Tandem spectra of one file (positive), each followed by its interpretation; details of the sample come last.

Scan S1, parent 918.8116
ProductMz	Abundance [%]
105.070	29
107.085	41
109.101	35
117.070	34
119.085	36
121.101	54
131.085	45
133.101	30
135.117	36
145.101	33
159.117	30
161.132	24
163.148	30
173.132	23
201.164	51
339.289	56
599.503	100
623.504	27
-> Small ions: 173.132 C13H17+, 163.148 C12H19+, 161.132 C12H17+, 159.117 C12H15+, 145.101 C11H13+, 135.117 C10H15+, 133.101 C10H13+, 131.085 C10H11+, 121.101 C9H13+, 119.085 C9H11+, 117.070 C9H9+, 109.101 C8H13+, 107.085 C8H11+, 105.070 C8H9+. The spectrum may be mixed. Retention time: 1215 s. Collision energy 30.

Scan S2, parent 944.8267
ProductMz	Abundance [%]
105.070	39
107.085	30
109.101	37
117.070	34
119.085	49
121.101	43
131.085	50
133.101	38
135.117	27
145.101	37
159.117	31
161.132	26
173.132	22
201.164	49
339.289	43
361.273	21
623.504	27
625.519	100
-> Small ions: 173.132 C13H17+, 161.132 C12H17+, 159.117 C12H15+, 145.101 C11H13+, 135.117 C10H15+, 133.101 C10H13+, 131.085 C10H11+, 121.101 C9H13+, 119.085 C9H11+, 117.070 C9H9+, 109.101 C8H13+, 107.085 C8H11+, 105.070 C8H9+. The spectrum may be mixed. Retention time: 1218 s. Collision energy 30.

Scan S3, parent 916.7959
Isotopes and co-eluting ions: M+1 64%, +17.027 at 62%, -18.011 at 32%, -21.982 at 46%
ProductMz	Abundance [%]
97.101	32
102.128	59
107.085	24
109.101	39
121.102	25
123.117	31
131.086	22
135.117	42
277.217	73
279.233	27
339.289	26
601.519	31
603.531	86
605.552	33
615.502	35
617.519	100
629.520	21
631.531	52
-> Tentative composition C57H106NO7+. Retention time: 1215 s. Collision energy 30.
Annotated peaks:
  m/z 97.101 C7H13+
  m/z 107.085 C8H11+
  m/z 109.101 C8H13+
  m/z 121.102 C9H13+
  m/z 123.117 C9H15+
  m/z 135.117 C10H15+
  m/z 277.217 C18H29O2+
  m/z 339.289 C21H39O3+
  m/z 601.519 C39H69O4+

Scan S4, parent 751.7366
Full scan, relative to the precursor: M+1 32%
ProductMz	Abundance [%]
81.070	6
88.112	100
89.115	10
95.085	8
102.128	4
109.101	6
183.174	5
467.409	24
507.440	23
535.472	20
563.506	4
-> Tentative composition C48H96NO4+. What was isolated is the M+1 isotope of that ion. Retention time: 1216 s. Collision energy 30.

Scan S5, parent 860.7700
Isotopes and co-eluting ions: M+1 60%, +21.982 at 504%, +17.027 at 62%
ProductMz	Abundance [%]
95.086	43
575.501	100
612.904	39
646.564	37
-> Likely formula C54H98O6 ([M+NH4]+, ion C54H102NO6+). Class: Glycerolipids. Retention time: 1218 s. Collision energy 30.
Annotated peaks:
  m/z 95.086 C7H11+
  m/z 575.501 C37H67O4+

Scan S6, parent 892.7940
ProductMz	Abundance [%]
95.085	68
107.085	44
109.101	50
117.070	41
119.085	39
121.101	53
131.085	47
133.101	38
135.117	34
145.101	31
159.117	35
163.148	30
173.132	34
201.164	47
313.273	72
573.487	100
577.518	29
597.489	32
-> Tentative composition C55H106NO7+. A better scan would help confirm this. The spectrum may be mixed. Retention time: 1217 s. Collision energy 30.
Annotated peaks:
  m/z 95.085 C7H11+
  m/z 107.085 C8H11+
  m/z 109.101 C8H13+
  m/z 117.070 C9H9+
  m/z 119.085 C9H11+
  m/z 121.101 C9H13+
  m/z 131.085 C10H11+
  m/z 133.101 C10H13+
  m/z 135.117 C10H15+
  m/z 145.101 C11H13+
  m/z 159.117 C12H15+
  m/z 163.148 C12H19+
  m/z 173.132 C13H17+
  m/z 201.164 C15H21+
  m/z 313.273 C19H37O3+
  m/z 577.518 C37H69O4+

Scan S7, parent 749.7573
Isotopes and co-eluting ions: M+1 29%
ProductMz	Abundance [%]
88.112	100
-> Tentative composition C49H98NO3+. What was isolated is the M+1 isotope of that ion. Retention time: 1216 s. Collision energy 30.

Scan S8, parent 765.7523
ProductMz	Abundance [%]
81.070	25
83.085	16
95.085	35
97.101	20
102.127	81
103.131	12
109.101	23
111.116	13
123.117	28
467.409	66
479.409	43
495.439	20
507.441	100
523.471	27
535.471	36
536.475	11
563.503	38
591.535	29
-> Small ions: 123.117 C9H15+, 111.116 C8H15+, 109.101 C8H13+, 102.127 C6H16N+, 97.101 C7H13+, 95.085 C7H11+, 83.085 C6H11+, 81.070 C6H9+. The spectrum may be mixed. Retention time: 1216 s. Collision energy 30.

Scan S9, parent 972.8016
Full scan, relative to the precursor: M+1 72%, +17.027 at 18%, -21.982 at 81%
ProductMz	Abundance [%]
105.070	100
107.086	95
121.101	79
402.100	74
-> Tentative composition C63H106NO6+. Retention time: 1217 s. Collision energy 30.
Annotated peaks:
  m/z 105.070 C8H9+
  m/z 107.086 C8H11+
  m/z 121.101 C9H13+

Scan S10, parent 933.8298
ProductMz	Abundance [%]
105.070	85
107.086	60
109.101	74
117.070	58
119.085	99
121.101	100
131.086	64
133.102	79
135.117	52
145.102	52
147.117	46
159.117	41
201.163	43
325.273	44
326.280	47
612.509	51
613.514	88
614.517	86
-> Small ions: 135.117 C10H15+, 131.086 C10H11+, 121.101 C9H13+, 119.085 C9H11+, 117.070 C9H9+, 109.101 C8H13+, 107.086 C8H11+, 105.070 C8H9+. The spectrum may be mixed. Retention time: 1217 s. Collision energy 30.

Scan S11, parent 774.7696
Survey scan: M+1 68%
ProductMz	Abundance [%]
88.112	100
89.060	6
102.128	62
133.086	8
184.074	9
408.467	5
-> Small ions: 133.086 C6H13O3+, 102.128 C6H16N+, 89.060 C4H9O2+, 88.112 C5H14N+. Retention time: 1217 s. Collision energy 30.

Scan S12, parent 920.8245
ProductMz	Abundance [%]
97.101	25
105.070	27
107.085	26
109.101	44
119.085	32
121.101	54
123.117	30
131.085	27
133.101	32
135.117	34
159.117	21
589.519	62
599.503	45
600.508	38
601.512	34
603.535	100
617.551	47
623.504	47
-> Small ions: 159.117 C12H15+, 135.117 C10H15+, 133.101 C10H13+, 131.085 C10H11+, 123.117 C9H15+, 121.101 C9H13+, 119.085 C9H11+, 109.101 C8H13+, 107.085 C8H11+, 105.070 C8H9+, 97.101 C7H13+. The spectrum may be mixed. Retention time: 1218 s. Collision energy 30.

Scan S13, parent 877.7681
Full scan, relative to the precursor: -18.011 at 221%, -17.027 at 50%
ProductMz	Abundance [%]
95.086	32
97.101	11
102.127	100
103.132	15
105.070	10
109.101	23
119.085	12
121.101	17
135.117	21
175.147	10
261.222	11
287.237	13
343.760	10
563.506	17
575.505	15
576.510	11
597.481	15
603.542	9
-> Small ions: 121.101 C9H13+, 119.085 C9H11+, 109.101 C8H13+, 105.070 C8H9+, 102.127 C6H16N+, 97.101 C7H13+, 95.086 C7H11+. Retention time: 1217 s. Collision energy 30.

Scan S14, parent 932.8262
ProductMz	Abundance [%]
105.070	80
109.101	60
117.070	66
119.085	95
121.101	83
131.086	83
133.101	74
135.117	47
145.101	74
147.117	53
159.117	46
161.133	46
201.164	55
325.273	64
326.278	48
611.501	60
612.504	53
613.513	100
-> Small ions: 161.133 C12H17+, 159.117 C12H15+, 147.117 C11H15+, 145.101 C11H13+, 135.117 C10H15+, 133.101 C10H13+, 131.086 C10H11+, 121.101 C9H13+, 119.085 C9H11+, 117.070 C9H9+, 109.101 C8H13+, 105.070 C8H9+. The spectrum may be mixed. Retention time: 1217 s. Collision energy 30.

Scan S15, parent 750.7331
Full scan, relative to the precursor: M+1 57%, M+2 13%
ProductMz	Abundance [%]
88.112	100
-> Tentative composition C48H96NO4+. A better scan would help confirm this. Retention time: 1215 s. Collision energy 30.

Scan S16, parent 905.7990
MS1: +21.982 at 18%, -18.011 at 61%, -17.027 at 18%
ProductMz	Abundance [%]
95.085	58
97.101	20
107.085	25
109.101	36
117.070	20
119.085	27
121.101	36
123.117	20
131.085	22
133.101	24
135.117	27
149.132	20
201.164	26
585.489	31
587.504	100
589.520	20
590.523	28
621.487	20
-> Tentative composition C56H106NO7+. Retention time: 1217 s. Collision energy 30.

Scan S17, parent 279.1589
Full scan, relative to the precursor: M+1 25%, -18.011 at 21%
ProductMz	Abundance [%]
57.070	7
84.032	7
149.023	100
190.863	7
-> Likely formula C16H22O4 ([M+H]+, ion C16H23O4+). Class: Benzene and substituted derivatives. Retention time: 1216 s. Collision energy 30.
Candidates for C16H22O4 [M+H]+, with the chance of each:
  0.30 Dibutyl phthalate, CCCCOC(=O)c1ccccc1C(=O)OCCCC
  0.18 Diisobutyl phthalate, CC(C)COC(=O)c1ccccc1C(=O)OCC(C)C
  0.06 MEHP, CCCCC(CC)COC(=O)c1ccccc1C(=O)O
  0.06 Octyl hydrogen phthalate, CCCCCCCCOC(=O)c1ccccc1C(=O)O
  0.40 other
Annotated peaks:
  m/z 57.070 C4H9+
  m/z 149.023 C8H5O3+

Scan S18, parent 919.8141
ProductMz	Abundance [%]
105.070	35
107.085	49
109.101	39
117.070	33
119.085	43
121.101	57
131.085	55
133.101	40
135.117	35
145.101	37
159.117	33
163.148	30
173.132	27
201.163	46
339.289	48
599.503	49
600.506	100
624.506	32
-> Ion formula C57H108NO7+; adduct and structure open. Class: Glycerolipids. What was isolated is the M+1 isotope of that ion. The spectrum may be mixed. Retention time: 1216 s. Collision energy 30.

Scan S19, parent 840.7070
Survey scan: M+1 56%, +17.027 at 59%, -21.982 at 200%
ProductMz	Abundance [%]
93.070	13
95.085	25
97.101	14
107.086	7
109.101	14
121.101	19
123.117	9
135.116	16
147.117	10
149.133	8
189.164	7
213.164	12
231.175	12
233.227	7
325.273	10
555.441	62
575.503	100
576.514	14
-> Tentative composition C53H94NO6+. Retention time: 1215 s. Collision energy 30.
Annotated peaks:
  m/z 93.070 C7H9+
  m/z 95.085 C7H11+
  m/z 97.101 C7H13+
  m/z 107.086 C8H11+
  m/z 109.101 C8H13+
  m/z 121.101 C9H13+
  m/z 123.117 C9H15+
  m/z 135.116 C10H15+
  m/z 147.117 C11H15+
  m/z 149.133 C11H17+
  m/z 189.164 C14H21+
  m/z 213.164 C16H21+
  m/z 231.175 C16H23O+
  m/z 233.227 C17H29+
  m/z 325.273 C20H37O3+
  m/z 555.441 C36H59O4+
  m/z 575.503 C37H67O4+
  m/z 576.514 C40H66NO+

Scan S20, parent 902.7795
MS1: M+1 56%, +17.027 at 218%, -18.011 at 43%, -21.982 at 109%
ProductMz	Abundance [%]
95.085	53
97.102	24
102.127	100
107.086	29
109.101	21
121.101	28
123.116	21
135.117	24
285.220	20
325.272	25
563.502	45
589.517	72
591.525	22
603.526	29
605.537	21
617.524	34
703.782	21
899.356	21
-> Ion formula C56H104NO7+; adduct and structure open. Class: Glycerolipids. A better scan would help confirm this. Retention time: 1217 s. Collision energy 30.
Annotated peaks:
  m/z 95.085 C7H11+
  m/z 97.102 C7H13+
  m/z 107.086 C8H11+
  m/z 109.101 C8H13+
  m/z 121.101 C9H13+
  m/z 123.116 C9H15+
  m/z 135.117 C10H15+
  m/z 325.272 C20H37O3+
  m/z 563.502 C36H67O4+
  m/z 589.517 C38H69O4+
  m/z 605.537 C38H71NO4+•

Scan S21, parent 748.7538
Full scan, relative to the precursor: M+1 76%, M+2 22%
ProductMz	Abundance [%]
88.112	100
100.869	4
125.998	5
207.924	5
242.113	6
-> Tentative composition C49H98NO3+. A better scan would help confirm this. Retention time: 1216 s. Collision energy 30.
Annotated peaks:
  m/z 88.112 C5H14N+

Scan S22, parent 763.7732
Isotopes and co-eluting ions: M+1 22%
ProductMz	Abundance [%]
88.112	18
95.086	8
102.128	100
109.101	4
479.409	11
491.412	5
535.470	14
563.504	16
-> Tentative composition C50H100NO3+. What was isolated is the M+1 isotope of that ion. Retention time: 1216 s. Collision energy 30.

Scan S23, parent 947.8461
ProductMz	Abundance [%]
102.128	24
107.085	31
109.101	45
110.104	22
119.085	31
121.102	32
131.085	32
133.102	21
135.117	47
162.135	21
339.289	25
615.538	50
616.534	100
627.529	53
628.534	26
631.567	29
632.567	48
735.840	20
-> Small ions: 135.117 C10H15+, 131.085 C10H11+, 119.085 C9H11+, 109.101 C8H13+, 107.085 C8H11+, 102.128 C6H16N+. The spectrum may be mixed. Retention time: 1218 s. Collision energy 30.

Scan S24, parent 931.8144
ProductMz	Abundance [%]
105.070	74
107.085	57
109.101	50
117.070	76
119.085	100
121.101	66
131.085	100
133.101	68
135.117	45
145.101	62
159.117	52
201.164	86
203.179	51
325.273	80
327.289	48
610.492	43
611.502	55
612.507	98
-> Small ions: 159.117 C12H15+, 145.101 C11H13+, 135.117 C10H15+, 133.101 C10H13+, 131.085 C10H11+, 121.101 C9H13+, 119.085 C9H11+, 117.070 C9H9+, 109.101 C8H13+, 107.085 C8H11+, 105.070 C8H9+. The spectrum may be mixed. Retention time: 1217 s. Collision energy 30.

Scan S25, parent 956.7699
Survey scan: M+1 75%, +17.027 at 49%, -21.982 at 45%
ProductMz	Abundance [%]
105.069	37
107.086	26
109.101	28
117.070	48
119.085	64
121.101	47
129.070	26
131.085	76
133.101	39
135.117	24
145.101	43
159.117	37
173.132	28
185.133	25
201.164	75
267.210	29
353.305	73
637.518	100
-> Tentative composition C60H103NNaO6+. Another ion of the same compound would help confirm this. Retention time: 1216 s. Collision energy 30.
Annotated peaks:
  m/z 105.069 C8H9+
  m/z 107.086 C8H11+
  m/z 109.101 C8H13+
  m/z 117.070 C9H9+
  m/z 119.085 C9H11+
  m/z 121.101 C9H13+
  m/z 129.070 C10H9+
  m/z 131.085 C10H11+
  m/z 133.101 C10H13+
  m/z 135.117 C10H15+
  m/z 145.101 C11H13+
  m/z 159.117 C12H15+
  m/z 173.132 C13H17+
  m/z 185.133 C14H17+
  m/z 201.164 C15H21+
  m/z 267.210 C20H27+
  m/z 353.305 C22H41O3+
  m/z 637.518 C42H69O4+

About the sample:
Organism: Caenorhabditis elegans
MS platform: Thermo Orbitrap ID-X Tribrid
Medium: NGM plates with OP50, 51 mM NaCl
Time: day 1 adult
Material: whole worms (day 1 adults)
Genotype: wild type
Method: positive mode lipidomics, C18
Run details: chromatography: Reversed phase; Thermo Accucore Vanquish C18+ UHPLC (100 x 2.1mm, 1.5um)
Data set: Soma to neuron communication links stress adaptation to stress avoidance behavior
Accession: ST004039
